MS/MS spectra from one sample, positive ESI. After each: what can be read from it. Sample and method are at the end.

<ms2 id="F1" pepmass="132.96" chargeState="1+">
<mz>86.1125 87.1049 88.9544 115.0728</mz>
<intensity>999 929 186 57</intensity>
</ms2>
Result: Likely inorganic or metal-containing ion. This scan alone may not settle the call. Estimated probability 0.78. It comes off at 265 s.

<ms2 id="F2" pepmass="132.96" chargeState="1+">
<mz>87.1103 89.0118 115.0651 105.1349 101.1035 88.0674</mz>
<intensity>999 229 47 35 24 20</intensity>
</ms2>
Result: Likely inorganic or metal-containing ion. This scan alone may not settle the call. Estimated probability 0.78. It comes off at 266 s.

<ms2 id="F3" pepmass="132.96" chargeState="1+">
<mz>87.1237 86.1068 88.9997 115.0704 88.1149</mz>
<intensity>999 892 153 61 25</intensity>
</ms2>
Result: Likely inorganic or metal-containing ion. This scan alone may not settle the call. Estimated probability 0.78. It comes off at 267 s.

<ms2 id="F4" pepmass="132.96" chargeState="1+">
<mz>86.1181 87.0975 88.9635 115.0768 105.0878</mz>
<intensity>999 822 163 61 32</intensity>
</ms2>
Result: Likely inorganic or metal-containing ion. This scan alone may not settle the call. Estimated probability 0.78. It comes off at 268 s.

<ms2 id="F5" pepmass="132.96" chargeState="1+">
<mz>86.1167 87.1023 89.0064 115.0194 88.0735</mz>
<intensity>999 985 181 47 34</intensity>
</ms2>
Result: Likely inorganic or metal-containing ion. This scan alone may not settle the call. Estimated probability 0.78. It comes off at 269 s.

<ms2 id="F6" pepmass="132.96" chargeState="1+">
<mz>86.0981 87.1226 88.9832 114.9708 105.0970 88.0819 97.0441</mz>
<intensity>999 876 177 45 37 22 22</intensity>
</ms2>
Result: Likely inorganic or metal-containing ion. This scan alone may not settle the call. Estimated probability 0.78. It comes off at 270 s.

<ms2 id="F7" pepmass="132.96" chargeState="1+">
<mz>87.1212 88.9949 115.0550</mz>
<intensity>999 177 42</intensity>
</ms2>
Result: Likely inorganic or metal-containing ion. This scan alone may not settle the call. Estimated probability 0.78. It comes off at 271 s.

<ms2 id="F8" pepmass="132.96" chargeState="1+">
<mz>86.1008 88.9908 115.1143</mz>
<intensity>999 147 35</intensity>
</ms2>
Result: Likely inorganic or metal-containing ion. This scan alone may not settle the call. Estimated probability 0.78. It comes off at 272 s.

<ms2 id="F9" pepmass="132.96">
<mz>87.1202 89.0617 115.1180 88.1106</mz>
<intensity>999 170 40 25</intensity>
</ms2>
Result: Likely inorganic or metal-containing ion. This scan alone may not settle the call. Estimated probability 0.78. It comes off at 273 s.

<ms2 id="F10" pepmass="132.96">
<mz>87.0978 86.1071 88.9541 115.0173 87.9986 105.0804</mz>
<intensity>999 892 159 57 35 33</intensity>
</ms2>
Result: Likely inorganic or metal-containing ion. This scan alone may not settle the call. Estimated probability 0.78. It comes off at 274 s.

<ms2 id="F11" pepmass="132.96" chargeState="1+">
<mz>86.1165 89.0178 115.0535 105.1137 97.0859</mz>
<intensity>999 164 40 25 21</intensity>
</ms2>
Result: Likely inorganic or metal-containing ion. This scan alone may not settle the call. Estimated probability 0.78. It comes off at 275 s.

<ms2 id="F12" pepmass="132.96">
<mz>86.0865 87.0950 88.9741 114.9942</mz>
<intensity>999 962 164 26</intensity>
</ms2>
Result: Likely inorganic or metal-containing ion. This scan alone may not settle the call. Estimated probability 0.78. It comes off at 276 s.

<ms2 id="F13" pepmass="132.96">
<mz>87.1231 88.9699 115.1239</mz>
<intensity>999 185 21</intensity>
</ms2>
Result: Likely inorganic or metal-containing ion. This scan alone may not settle the call. Estimated probability 0.78. It comes off at 277 s.

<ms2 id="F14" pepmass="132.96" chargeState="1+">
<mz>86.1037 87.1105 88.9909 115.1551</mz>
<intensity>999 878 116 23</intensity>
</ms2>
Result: Likely inorganic or metal-containing ion. This scan alone may not settle the call. Estimated probability 0.78. It comes off at 278 s.

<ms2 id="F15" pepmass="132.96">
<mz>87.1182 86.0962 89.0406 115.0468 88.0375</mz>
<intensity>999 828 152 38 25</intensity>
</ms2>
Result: Likely inorganic or metal-containing ion. This scan alone may not settle the call. Estimated probability 0.78. It comes off at 279 s.

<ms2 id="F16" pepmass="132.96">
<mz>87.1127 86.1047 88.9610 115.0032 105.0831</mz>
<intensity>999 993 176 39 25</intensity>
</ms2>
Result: Likely inorganic or metal-containing ion. This scan alone may not settle the call. Estimated probability 0.78. It comes off at 280 s.

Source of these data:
Source: Homo sapiens
Acquired on: LTQ Orbitrap Velos (Thermo Scientific)
Study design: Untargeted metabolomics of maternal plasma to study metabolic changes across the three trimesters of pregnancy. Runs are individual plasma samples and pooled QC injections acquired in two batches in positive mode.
Material: maternal plasma
Project: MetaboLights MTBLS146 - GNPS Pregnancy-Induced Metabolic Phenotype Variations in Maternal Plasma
Tags: Homo sapiens
Accession: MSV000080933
